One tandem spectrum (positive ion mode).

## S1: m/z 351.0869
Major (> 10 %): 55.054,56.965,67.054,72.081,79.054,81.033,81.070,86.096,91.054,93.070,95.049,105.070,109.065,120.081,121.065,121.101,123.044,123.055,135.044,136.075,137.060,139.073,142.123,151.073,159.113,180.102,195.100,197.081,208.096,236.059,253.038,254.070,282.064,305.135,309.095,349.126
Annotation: Fragments with one fitting formula: 123.044 C7H7O2+, 121.101 C9H13+, 120.081 C8H10N+, 93.070 C7H9+, 86.096 C5H12N+, 81.070 C6H9+, 79.054 C6H7+, 72.081 C4H10N+. Possible markers: 120.081 (phenylalanine immonium), 86.096 (leucine or isoleucine immonium). Eluted at 2.7 min.

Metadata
Instrument: Q Exactive
Run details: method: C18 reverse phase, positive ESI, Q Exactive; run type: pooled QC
Dataset: Chemical and Genetic Fungal Diversity
